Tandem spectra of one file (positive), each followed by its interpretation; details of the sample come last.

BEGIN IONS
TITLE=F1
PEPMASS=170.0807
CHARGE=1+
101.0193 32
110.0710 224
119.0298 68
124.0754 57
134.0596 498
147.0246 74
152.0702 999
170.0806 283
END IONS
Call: C8H12NO3+; most likely C8H11NO3 as [M+H]+. No structure assigned. Retention time: 0.3 min.
Assigned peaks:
124.0754: C7H10NO+
134.0596: C8H8NO+
152.0702: C8H10NO2+
170.0806: precursor
Structure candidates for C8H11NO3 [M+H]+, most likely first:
pyridoxine, Cc1ncc(CO)c(CO)c1O (0.18)
1-pyridin-3-ylpropane-1,2,3-triol, OCC(O)C(O)c1cccnc1 (0.04)
not listed (0.78)

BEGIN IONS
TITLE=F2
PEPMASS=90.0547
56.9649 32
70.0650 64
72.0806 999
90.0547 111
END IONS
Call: Best ion formula, uncertain: C3H8NO2+. Much of the strong signal is not assigned to this ion. Retention time: 0.5 min.

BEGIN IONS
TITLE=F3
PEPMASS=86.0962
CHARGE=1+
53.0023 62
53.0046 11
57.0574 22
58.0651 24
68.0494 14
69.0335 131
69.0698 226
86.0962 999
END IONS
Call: C5H12N+; most likely C5H11N as [M+H]+. No structure assigned. Retention time: 0.5 min.
Assigned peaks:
58.0651: C3H8N+
69.0698: C5H9+
86.0962: precursor
Structure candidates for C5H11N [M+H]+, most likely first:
pentan-2-imine, CCCC(C)=N (0.15)
Piperidine, C1CCNCC1 (0.10)
not listed (0.75)

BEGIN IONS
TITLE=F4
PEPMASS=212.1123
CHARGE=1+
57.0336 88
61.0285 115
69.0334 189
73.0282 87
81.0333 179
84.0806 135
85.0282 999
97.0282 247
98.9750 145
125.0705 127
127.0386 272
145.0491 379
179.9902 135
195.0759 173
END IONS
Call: Likely Methyl beta-galactoside, COC1OC(CO)C(O)C(O)C1O or a close isomer (C7H14O6, [M+NH4]+). Likely class: Organooxygen compounds. Retention time: 0.3 min.
Assigned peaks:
57.0336: C3H5O+
61.0285: C2H5O2+
69.0334: C4H5O+
73.0282: C3H5O2+
81.0333: C5H5O+
85.0282: C4H5O2+
97.0282: C5H5O2+
127.0386: C6H7O3+
145.0491: C6H9O4+
Structure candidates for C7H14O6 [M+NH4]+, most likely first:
Methyl beta-galactoside, COC1OC(CO)C(O)C(O)C1O (0.79)
not listed (0.21)

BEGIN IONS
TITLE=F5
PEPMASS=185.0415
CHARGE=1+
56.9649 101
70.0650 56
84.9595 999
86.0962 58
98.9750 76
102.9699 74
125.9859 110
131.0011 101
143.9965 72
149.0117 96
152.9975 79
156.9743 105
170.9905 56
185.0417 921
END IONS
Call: Best ion formula, uncertain: C6H10NaO5+. A better scan would help confirm this. Much of the strong signal is not assigned to this ion. Retention time: 0.3 min.

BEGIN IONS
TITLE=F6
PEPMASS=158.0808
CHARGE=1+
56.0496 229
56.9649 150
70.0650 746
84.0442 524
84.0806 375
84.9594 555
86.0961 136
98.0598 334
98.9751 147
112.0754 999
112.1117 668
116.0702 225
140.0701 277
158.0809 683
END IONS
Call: C7H12NO3+; most likely C7H11NO3 as [M+H]+. No structure assigned. Retention time: 0.5 min.
Assigned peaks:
56.0496: C3H6N+
70.0650: C4H8N+
84.0442: C4H6NO+
84.0806: C5H10N+
86.0961: C5H12N+
98.0598: C5H8NO+
112.0754: C6H10NO+
116.0702: C5H10NO2+
140.0701: C7H10NO2+
158.0809: precursor

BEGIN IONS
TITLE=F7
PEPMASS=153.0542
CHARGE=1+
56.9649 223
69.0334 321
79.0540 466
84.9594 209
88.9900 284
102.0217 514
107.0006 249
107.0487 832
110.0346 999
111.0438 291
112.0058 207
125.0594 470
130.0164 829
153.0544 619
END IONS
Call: Composition C8H9O3+; not identified further. Retention time: 0.4 min.

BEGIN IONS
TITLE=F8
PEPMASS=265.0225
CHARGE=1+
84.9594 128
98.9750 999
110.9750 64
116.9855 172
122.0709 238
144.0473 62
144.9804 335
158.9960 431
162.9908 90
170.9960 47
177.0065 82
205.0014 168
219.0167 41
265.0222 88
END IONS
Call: Probably not a sample metabolite as such: calcium adduct ion, CaC7H13O8+. A better scan would help confirm this. Retention time: 0.3 min.

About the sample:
Sample origin: Mus musculus
MS platform: Q Exactive
This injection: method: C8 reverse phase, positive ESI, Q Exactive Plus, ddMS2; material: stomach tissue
Data set: Mice GIMap Stomach Positive
